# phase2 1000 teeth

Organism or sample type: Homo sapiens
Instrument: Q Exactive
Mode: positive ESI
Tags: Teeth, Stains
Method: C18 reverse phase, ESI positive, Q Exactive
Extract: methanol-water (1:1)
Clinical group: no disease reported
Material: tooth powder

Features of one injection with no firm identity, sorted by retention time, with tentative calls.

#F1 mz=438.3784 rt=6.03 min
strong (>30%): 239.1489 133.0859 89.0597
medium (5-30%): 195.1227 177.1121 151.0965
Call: Ion C23H52NO6+, likely [M+NH4]+ of C23H48O6; structure open.
Possible structures for C23H48O6 [M+NH4]+ (probability): 2-[2-[2-[2-(2-tridecoxyethoxy)ethoxy]ethoxy]ethoxy]ethanol, CCCCCCCCCCCCCOCCOCCOCCOCCOCCO 20% | CCCCCCCCCCCC(C)OCCOCCOCCOCCOCCO (in silico) 11% | none of these 69%
Assigned peaks: 151.0965: C6H15O4+ | 195.1227: C8H19O5+ | 239.1489: C10H23O6+

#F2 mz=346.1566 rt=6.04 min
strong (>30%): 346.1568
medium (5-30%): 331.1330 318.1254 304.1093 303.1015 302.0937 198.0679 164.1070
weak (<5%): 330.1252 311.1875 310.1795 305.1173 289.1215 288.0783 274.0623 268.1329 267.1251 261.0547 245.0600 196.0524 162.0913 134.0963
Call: Ion C20H25ClNO2+, likely [M+H]+ of C20H24ClNO2; structure open.
Possible structures for C20H24ClNO2 [M+H]+ (probability): CC1=CC(=O)C(C(C)C)=CC1=Nc1cc(C(C)C)c(O)c(Cl)c1C (in silico) 11% | none of these 89%
Assigned peaks: 134.0963: C9H12N+ | 162.0913: C10H12NO+ | 164.1070: C10H14NO+ | 196.0524: C10H11ClNO+ | 198.0679: C10H13ClNO+ | 268.1329: C17H18NO2+ (C3H7Cl lost) | 274.0623: C15H13ClNO2+ (C5H12 lost) | 288.0783: C16H15ClNO2+ (C4H10 lost) | 302.0937: C17H17ClNO2+ (C3H8 lost) | 303.1015: C17H18ClNO2+• | 304.1093: C17H19ClNO2+ (C3H6 lost) | 305.1173: C17H20ClNO2+• | 310.1795: C20H24NO2+ (HCl lost) | 311.1875: C20H25NO2+• | 318.1254: C18H21ClNO2+ (C2H4 lost) | 330.1252: C19H21ClNO2+ (CH4 lost) | 331.1330: C19H22ClNO2+• | 346.1568: C20H25ClNO2+ precursor

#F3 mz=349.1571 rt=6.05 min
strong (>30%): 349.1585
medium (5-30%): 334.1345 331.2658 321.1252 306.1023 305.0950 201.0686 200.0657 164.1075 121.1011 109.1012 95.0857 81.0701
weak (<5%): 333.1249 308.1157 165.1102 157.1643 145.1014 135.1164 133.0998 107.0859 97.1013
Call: Precursor loses C2H4 to 321.1252. By mass alone: 164.1075 C10H14NO+, 145.1014 C11H13+, 135.1164 C10H15+, 121.1011 C9H13+, 109.1012 C8H13+, 107.0859 C8H11+, 97.1013 C7H13+, 95.0857 C7H11+, 81.0701 C6H9+. No formula scored well. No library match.

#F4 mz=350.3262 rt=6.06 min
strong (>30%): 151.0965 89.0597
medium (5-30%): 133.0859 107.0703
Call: Tentatively 2-[2-(2-tridecoxyethoxy)ethoxy]ethanol, CCCCCCCCCCCCCOCCOCCOCCO or a related isomer (C19H40O4, [M+NH4]+).
Possible structures for C19H40O4 [M+NH4]+ (probability): 2-[2-(2-tridecoxyethoxy)ethoxy]ethanol, CCCCCCCCCCCCCOCCOCCOCCO 50% | 2-[2-(2-tridecan-2-yloxyethoxy)ethoxy]ethanol, CCCCCCCCCCCC(C)OCCOCCOCCO 9% | none of these 41%
Assigned peaks: 107.0703: C4H11O3+ | 151.0965: C6H15O4+

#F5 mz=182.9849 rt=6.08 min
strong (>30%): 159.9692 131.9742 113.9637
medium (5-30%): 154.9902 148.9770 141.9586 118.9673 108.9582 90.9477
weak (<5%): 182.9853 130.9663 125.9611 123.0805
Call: Likely inorganic or metal-containing ion.

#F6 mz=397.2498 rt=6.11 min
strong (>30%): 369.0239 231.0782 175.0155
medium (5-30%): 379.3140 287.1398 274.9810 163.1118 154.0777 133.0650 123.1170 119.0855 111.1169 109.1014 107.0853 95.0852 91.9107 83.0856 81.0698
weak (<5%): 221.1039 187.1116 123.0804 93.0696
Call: Ion formula probably C24H38KO2+. This ion alone may not settle the call.
Assigned peaks: 81.0698: C6H9+ | 83.0856: C6H11+ | 93.0696: C7H9+ | 95.0852: C7H11+ | 107.0853: C8H11+ | 109.1014: C8H13+ | 111.1169: C8H15+ | 119.0855: C9H11+ | 123.0804: C8H11O+ | 123.1170: C9H15+ | 133.0650: C9H9O+ | 154.0777: C12H10+• | 163.1118: C11H15O+ | 175.0155: C8H8KO2+ | 187.1116: C13H15O+ | 231.0782: C12H16KO2+ | 287.1398: C16H24KO2+

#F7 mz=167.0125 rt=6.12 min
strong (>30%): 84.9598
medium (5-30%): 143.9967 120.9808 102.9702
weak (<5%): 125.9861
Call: Likely inorganic or metal-containing ion.

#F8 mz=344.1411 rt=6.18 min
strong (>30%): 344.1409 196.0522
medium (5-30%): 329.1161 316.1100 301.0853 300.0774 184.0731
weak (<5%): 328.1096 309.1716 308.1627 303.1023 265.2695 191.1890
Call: Ion formula probably C20H23ClNO2+. This ion alone may not settle the call.
Assigned peaks: 196.0522: C10H11ClNO+ | 300.0774: C17H15ClNO2+ (C3H8 lost) | 301.0853: C17H16ClNO2+• | 316.1100: C18H19ClNO2+ (C2H4 lost) | 328.1096: C19H19ClNO2+ (CH4 lost) | 344.1409: C20H23ClNO2+ precursor

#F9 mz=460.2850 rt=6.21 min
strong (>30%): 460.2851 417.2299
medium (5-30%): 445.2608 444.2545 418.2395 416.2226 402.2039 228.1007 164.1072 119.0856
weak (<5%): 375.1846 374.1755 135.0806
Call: Precursor loses C3H6 to 418.2395. By mass alone: 164.1072 C10H14NO+, 119.0856 C9H11+. No formula scored well. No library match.

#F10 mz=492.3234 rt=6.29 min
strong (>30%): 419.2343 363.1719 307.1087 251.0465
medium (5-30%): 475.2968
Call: Tentatively bis(2,4-ditert-butylphenyl) hydrogen phosphate, CC(C)(C)c1ccc(OP(=O)(O)Oc2ccc(C(C)(C)C)cc2C(C)(C)C)c(C(C)(C)C)c1 (C28H43O4P, [M+NH4]+). Likely class: Organic phosphoric acids and derivatives.
Possible structures for C28H43O4P [M+NH4]+ (probability): bis(2,4-ditert-butylphenyl) hydrogen phosphate, CC(C)(C)c1ccc(OP(=O)(O)Oc2ccc(C(C)(C)C)cc2C(C)(C)C)c(C(C)(C)C)c1 64% | bis(2,6-ditert-butylphenyl) hydrogen phosphate, CC(C)(C)c1cccc(C(C)(C)C)c1OP(=O)(O)Oc1c(C(C)(C)C)cccc1C(C)(C)C 4% | bis(3,5-ditert-butylphenyl) hydrogen phosphate, CC(C)(C)c1cc(OP(=O)(O)Oc2cc(C(C)(C)C)cc(C(C)(C)C)c2)cc(C(C)(C)C)c1 3% | none of these 29%
Assigned peaks: 251.0465: C12H12O4P+ | 307.1087: C16H20O4P+ | 363.1719: C20H28O4P+ | 419.2343: C24H36O4P+ (C4H11N lost) | 475.2968: C28H44O4P+ (NH3 lost)

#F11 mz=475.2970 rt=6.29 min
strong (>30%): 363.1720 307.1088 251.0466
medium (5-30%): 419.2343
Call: Tentatively bis(2,4-ditert-butylphenyl) hydrogen phosphate, CC(C)(C)c1ccc(OP(=O)(O)Oc2ccc(C(C)(C)C)cc2C(C)(C)C)c(C(C)(C)C)c1 (C28H43O4P, [M+H]+). Likely class: Organic phosphoric acids and derivatives.
Possible structures for C28H43O4P [M+H]+ (probability): bis(2,4-ditert-butylphenyl) hydrogen phosphate, CC(C)(C)c1ccc(OP(=O)(O)Oc2ccc(C(C)(C)C)cc2C(C)(C)C)c(C(C)(C)C)c1 51% | none of these 49%
Assigned peaks: 251.0466: C12H12O4P+ | 307.1088: C16H20O4P+ | 363.1720: C20H28O4P+ | 419.2343: C24H36O4P+ (C4H8 lost)

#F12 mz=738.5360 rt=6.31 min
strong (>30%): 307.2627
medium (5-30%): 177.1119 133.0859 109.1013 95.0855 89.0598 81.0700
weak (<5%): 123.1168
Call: Tentatively CCCCCC=CCC=CCCCCCCCC(=O)OCCOCCOCCOCCOCCOCCOCCOCCOCCOCCO or a related isomer (C38H72O12, [M+NH4]+).
Possible structures for C38H72O12 [M+NH4]+ (probability): CCCCCC=CCC=CCCCCCCCC(=O)OCCOCCOCCOCCOCCOCCOCCOCCOCCOCCO 65% | none of these 35%
Assigned peaks: 81.0700: C6H9+ | 89.0598: C4H9O2+ | 95.0855: C7H11+ | 109.1013: C8H13+ | 133.0859: C6H13O3+ | 177.1119: C8H17O4+ | 307.2627: C20H35O2+

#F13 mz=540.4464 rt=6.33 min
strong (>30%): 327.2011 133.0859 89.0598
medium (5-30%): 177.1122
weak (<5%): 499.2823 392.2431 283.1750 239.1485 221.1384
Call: Tentatively CCCCCCCCCCCCCCOCCOCCOCCOCCOCCOCCOCCO or a related isomer (C28H58O8, [M+NH4]+).
Possible structures for C28H58O8 [M+NH4]+ (probability): CCCCCCCCCCCCCCOCCOCCOCCOCCOCCOCCOCCO 61% | none of these 39%
Assigned peaks: 239.1485: C10H23O6+ | 283.1750: C12H27O7+ | 327.2011: C14H31O8+

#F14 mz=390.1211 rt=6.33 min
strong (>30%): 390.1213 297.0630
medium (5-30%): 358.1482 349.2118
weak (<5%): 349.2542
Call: Candidate ion formulas, none certain: C16H24NO8S+ (score 0.60, explains 53%). Under C16H24NO8S+: main product ions: 358.1482 C16H24NO8+, 297.0630 C10H17O8S+. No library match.

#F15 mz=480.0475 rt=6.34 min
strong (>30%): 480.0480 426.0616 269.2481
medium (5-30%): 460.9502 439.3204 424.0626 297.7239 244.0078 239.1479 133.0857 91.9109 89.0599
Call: By mass alone: 133.0857 C6H13O3+, 89.0599 C4H9O2+. No formula scored well. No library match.

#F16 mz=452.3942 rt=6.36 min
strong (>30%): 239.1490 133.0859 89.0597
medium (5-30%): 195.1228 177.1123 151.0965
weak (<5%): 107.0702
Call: [M+NH4]+ of C24H50O6; probably CCCCCCCCCCCCCCOCCOCCOCCOCCOCCO or a near isomer.
Possible structures for C24H50O6 [M+NH4]+ (probability): CCCCCCCCCCCCCCOCCOCCOCCOCCOCCO 75% | none of these 25%
Assigned peaks: 151.0965: C6H15O4+ | 195.1228: C8H19O5+ | 239.1490: C10H23O6+

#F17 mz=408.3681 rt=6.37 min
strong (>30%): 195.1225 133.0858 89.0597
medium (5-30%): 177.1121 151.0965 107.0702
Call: Tentatively 2-[2-[2-(2-tetradecoxyethoxy)ethoxy]ethoxy]ethanol, CCCCCCCCCCCCCCOCCOCCOCCOCCO or a related isomer (C22H46O5, [M+NH4]+).
Possible structures for C22H46O5 [M+NH4]+ (probability): 2-[2-[2-(2-tetradecoxyethoxy)ethoxy]ethoxy]ethanol, CCCCCCCCCCCCCCOCCOCCOCCOCCO 65% | none of these 35%
Assigned peaks: 107.0702: C4H11O3+ | 151.0965: C6H15O4+ | 195.1225: C8H19O5+

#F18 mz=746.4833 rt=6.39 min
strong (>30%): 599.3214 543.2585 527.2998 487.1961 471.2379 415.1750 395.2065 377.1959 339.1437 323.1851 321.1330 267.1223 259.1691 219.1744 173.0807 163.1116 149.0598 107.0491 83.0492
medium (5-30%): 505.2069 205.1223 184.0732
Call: Ion C42H68NO10+, likely [M+NH4]+ of C42H64O10; structure open.
Possible structures for C42H64O10 [M+NH4]+ (probability): CC(C)(C)c1cc(CCC(=O)OCC(CO)(COC(=O)CCO)COC(=O)CCc2cc(C(C)(C)C)c(O)c(C(C)(C)C)c2)cc(C(C)(C)C)c1O (in silico) 6% | CC(C)(C)c1cc(CCC(=O)OCC(CO)(COCCC(=O)O)COC(=O)CCc2cc(C(C)(C)C)c(O)c(C(C)(C)C)c2)cc(C(C)(C)C)c1O (in silico) 6% | none of these 88%
Assigned peaks: 83.0492: C5H7O+ | 107.0491: C7H7O+ | 149.0598: C9H9O2+ | 163.1116: C11H15O+ | 173.0807: C8H13O4+ | 184.0732: C9H12O4+• | 205.1223: C13H17O2+ | 219.1744: C15H23O+ | 259.1691: C17H23O2+ | 267.1223: C14H19O5+ | 321.1330: C17H21O6+ | 323.1851: C18H27O5+ | 339.1437: C17H23O7+ | 377.1959: C21H29O6+ | 395.2065: C21H31O7+ | 415.1750: C23H27O7+ | 471.2379: C27H35O7+ | 505.2069: C26H33O10+ | 527.2998: C31H43O7+

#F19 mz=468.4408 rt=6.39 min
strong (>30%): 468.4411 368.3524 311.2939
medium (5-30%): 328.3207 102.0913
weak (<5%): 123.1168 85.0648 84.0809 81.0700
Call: [M+H]+ of C29H57NO3; probably CCCCCCCCCCCCCCCCCC(=O)OCCN1C(C)(C)CC(O)CC1(C)C or a near isomer. Likely class: Fatty Acyls.
Possible structures for C29H57NO3 [M+H]+ (probability): CCCCCCCCCCCCCCCCCC(=O)OCCN1C(C)(C)CC(O)CC1(C)C 71% | none of these 29%
Assigned peaks: 81.0700: C6H9+ | 84.0809: C5H10N+ | 85.0648: C5H9O+ | 102.0913: C5H12NO+ | 123.1168: C9H15+ | 311.2939: C20H39O2+ | 328.3207: C20H42NO2+ | 368.3524: C23H46NO2+ | 468.4411: C29H58NO3+ precursor

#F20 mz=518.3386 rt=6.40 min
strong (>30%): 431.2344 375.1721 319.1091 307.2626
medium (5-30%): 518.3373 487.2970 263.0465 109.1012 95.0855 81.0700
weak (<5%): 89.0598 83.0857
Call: Precursor loses CH5N to 487.2970. By mass alone: 109.1012 C8H13+, 95.0855 C7H11+, 81.0700 C6H9+. Candidate ion formulas, none certain: C30H49NO4P+ (score 0.35, explains 97%). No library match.

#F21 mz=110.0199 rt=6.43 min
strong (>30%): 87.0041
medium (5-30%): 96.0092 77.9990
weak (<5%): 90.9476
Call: Probably not a sample metabolite as such: magnesium adduct ion, MgC2H4N3O+.

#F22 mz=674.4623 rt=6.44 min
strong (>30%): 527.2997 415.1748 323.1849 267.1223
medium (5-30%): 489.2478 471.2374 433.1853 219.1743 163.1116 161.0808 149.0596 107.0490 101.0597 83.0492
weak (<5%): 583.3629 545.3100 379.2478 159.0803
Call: [M+NH4]+ of C39H60O8, probably CC(C)(C)c1cc(CCC(=O)OCC(CO)(CO)COC(=O)CCc2cc(C(C)(C)C)c(O)c(C(C)(C)C)c2)cc(C(C)(C)C)c1O.
Possible structures for C39H60O8 [M+NH4]+ (probability): CC(C)(C)c1cc(CCC(=O)OCC(CO)(CO)COC(=O)CCc2cc(C(C)(C)C)c(O)c(C(C)(C)C)c2)cc(C(C)(C)C)c1O 77% | none of these 23%
Assigned peaks: 83.0492: C5H7O+ | 101.0597: C5H9O2+ | 107.0490: C7H7O+ hydroxybenzyl | 149.0596: C9H9O2+ | 161.0808: C7H13O4+ | 163.1116: C11H15O+ | 219.1743: C15H23O+ (piece *Cc1cc(C(C)(C)C)c(O)c(C(C)(C)C)c1) | 267.1223: C14H19O5+ | 323.1849: C18H27O5+ | 379.2478: C22H35O5+ | 433.1853: C23H29O8+ | 489.2478: C27H37O8+ | 545.3100: C31H45O8+
